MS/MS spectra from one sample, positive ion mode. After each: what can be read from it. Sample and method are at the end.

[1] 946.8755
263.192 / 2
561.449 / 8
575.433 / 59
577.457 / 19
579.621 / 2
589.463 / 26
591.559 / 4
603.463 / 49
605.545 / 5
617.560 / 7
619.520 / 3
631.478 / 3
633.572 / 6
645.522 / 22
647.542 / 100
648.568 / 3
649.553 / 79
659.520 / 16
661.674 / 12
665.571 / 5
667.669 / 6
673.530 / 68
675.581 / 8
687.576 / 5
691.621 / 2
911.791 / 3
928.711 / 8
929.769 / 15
Ion formula probably C60H116NO6+. Much of the strong signal is not assigned to this ion. RT 29.0 min.

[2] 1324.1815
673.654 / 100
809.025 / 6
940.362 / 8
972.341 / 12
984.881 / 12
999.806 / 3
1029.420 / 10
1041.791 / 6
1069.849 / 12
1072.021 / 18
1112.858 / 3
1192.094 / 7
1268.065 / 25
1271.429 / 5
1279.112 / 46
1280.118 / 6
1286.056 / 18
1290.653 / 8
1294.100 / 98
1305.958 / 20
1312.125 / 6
Ion formula probably C90H156NaO4+. This ion alone may not settle the call. RT 28.7 min.

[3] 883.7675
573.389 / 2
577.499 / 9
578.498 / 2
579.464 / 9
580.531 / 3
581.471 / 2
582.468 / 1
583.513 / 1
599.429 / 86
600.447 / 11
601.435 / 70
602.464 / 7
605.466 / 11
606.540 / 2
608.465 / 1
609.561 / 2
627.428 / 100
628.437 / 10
Ion formula C55H104NaO6+; adduct and structure open. This scan alone may not settle the call. Much of the strong signal is not assigned to this ion. RT 28.4 min.

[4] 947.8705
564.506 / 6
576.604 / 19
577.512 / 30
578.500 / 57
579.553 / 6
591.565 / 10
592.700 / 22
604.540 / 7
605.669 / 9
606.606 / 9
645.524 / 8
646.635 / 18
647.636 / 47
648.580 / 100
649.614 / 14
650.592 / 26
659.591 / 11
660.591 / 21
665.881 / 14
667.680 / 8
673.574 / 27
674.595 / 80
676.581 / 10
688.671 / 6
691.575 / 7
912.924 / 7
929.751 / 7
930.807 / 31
Ion formula probably C59H115N2O6+. This ion alone may not settle the call. (p = 0.83). RT 28.8 min.
Peak formulas, by exact mass: 576.604 C39H78NO+; 577.512 C32H69N2O6+; 578.500 C35H66N2O4+•; 605.669 C41H85N2+; 647.636 C43H83O3+; 648.580 C40H76N2O4+•; 649.614 C42H81O4+; 659.591 C38H79N2O6+; 660.591 C42H78NO4+; 674.595 C42H78N2O4+•

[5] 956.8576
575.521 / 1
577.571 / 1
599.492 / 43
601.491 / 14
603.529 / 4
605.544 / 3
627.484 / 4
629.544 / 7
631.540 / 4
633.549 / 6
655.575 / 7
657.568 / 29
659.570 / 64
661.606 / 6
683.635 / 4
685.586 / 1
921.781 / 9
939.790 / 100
Ion formula C61H114NO6+; adduct and structure open. Much of the strong signal is not assigned to this ion. RT 28.4 min.

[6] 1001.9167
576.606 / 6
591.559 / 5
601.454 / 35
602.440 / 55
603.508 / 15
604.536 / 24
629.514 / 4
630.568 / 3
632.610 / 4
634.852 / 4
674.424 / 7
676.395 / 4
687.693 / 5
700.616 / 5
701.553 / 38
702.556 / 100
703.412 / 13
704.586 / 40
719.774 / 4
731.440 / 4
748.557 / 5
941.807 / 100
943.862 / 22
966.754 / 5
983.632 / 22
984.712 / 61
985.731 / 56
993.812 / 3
Ion formula probably C63H121N2O6+. This ion alone may not settle the call. Much of the strong signal is not assigned to this ion. RT 29.2 min.

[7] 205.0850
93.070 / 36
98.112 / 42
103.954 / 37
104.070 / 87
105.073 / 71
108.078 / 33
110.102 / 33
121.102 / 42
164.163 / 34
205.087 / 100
Ion formula C12H13O3+; adduct and structure open. This scan alone may not settle the call. RT 29.2 min.

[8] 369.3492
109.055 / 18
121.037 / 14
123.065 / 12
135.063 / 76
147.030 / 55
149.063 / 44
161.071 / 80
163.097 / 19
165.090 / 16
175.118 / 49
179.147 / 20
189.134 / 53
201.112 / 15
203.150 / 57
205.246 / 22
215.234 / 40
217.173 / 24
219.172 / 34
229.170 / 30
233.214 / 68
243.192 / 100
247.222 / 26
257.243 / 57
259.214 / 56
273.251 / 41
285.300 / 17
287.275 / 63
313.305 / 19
Ion formula C27H45+; adduct and structure open. This scan alone may not settle the call. Much of the strong signal is not assigned to this ion. RT 28.7 min.

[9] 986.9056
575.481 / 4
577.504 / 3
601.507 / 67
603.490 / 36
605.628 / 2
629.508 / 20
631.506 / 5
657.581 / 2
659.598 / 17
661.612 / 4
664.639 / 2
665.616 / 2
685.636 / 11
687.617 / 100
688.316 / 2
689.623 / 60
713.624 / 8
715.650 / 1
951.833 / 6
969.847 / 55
Ion formula probably C63H120NO6+. (p = 0.85). RT 29.2 min.
Peak formulas, by exact mass: 601.507 C38H67NO4+•; 659.598 C43H79O4+; 661.612 C43H81O4+; 687.617 C44H81NO4+•

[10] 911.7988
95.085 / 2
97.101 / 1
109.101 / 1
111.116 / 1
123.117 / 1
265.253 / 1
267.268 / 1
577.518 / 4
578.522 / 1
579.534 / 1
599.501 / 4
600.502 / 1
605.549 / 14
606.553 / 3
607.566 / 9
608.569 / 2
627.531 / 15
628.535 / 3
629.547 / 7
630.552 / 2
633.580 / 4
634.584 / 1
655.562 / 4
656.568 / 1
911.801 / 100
C57H108NaO6+; most likely C57H108O6 as [M+Na]+. No structure assigned. Class: Glycerolipids. (p = 0.87). RT 28.8 min.
Peak formulas, by exact mass: 95.085 C7H11+; 97.101 C7H13+; 109.101 C8H13+; 123.117 C9H15+; 265.253 C18H33O+; 267.268 C18H35O+; 599.501 C37H68NaO4+; 627.531 C39H72NaO4+; 655.562 C41H76NaO4+; 911.801 C57H108NaO6+ precursor

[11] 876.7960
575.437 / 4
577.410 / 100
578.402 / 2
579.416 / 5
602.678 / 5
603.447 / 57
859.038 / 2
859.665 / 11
Ion formula probably C55H106NO6+. Much of the strong signal is not assigned to this ion. RT 28.9 min.

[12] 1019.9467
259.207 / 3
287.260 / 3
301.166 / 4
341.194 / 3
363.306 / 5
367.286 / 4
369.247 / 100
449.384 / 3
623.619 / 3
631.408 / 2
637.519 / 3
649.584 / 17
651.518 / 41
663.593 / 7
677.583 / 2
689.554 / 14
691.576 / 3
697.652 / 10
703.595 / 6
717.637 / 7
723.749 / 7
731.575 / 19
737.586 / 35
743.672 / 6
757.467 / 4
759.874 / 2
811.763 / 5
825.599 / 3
Ion formula probably C72H123O2+. This scan alone may not settle the call. Much of the strong signal is not assigned to this ion. RT 28.7 min.

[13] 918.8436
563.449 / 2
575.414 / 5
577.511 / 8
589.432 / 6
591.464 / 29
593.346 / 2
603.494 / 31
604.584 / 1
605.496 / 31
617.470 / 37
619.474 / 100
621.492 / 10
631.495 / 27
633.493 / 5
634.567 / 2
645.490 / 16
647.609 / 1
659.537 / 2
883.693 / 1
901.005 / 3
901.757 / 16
Ion formula probably C58H112NO6+. Much of the strong signal is not assigned to this ion. RT 28.6 min.

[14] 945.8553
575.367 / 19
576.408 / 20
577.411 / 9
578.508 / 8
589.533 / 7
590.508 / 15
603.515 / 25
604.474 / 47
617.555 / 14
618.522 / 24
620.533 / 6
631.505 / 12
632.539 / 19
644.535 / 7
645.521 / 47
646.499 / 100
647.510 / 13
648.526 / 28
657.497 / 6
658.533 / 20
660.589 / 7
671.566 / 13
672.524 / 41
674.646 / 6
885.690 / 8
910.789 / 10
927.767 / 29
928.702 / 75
Ion formula probably C59H113N2O6+. This ion alone may not settle the call. Much of the strong signal is not assigned to this ion. RT 28.5 min.

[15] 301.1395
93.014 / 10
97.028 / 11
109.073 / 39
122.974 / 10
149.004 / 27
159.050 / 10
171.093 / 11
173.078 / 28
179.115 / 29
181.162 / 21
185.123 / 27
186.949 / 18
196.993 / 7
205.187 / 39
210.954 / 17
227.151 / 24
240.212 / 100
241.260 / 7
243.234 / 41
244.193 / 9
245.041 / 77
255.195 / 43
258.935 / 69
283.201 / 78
Ion formula probably C16H22NaO4+. This scan alone may not settle the call. RT 29.1 min.

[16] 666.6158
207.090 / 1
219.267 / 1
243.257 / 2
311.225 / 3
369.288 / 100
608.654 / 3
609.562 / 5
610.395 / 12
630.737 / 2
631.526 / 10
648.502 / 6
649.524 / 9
Ion formula probably C45H80NO2+. This scan alone may not settle the call. Much of the strong signal is not assigned to this ion. RT 28.5 min.

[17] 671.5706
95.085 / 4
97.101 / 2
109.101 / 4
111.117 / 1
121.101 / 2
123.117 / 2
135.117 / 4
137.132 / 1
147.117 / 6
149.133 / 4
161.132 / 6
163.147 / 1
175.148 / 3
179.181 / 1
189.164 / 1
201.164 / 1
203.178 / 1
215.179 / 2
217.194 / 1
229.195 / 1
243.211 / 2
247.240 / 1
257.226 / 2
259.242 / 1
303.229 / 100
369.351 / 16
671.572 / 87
Tentatively the lipid CE 18:2 (C45H76O2, [M+Na]+). (p = 0.58). RT 29.0 min.
Peak formulas, by exact mass: 109.101 C8H13+; 147.117 C11H15+; 161.132 C12H17+; 303.229 C18H32NaO2+; 671.572 C45H76NaO2+ precursor

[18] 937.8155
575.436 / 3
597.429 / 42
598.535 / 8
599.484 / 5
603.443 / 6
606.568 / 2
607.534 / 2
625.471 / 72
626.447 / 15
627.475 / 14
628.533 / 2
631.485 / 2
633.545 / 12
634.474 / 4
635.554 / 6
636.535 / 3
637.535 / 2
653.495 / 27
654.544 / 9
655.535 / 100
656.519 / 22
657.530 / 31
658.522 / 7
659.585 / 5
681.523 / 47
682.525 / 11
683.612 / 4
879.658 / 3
Ion formula C59H110NaO6+; adduct and structure open. This ion alone may not settle the call. RT 28.8 min.

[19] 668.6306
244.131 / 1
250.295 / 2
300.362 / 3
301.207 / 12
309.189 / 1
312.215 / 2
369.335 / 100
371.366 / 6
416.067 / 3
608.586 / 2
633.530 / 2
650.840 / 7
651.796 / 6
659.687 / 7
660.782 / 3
Ion formula probably C45H82NO2+. Much of the strong signal is not assigned to this ion. RT 28.8 min.

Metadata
Sample origin: Homo sapiens
Mass spectrometer: LTQ Velos ETD
This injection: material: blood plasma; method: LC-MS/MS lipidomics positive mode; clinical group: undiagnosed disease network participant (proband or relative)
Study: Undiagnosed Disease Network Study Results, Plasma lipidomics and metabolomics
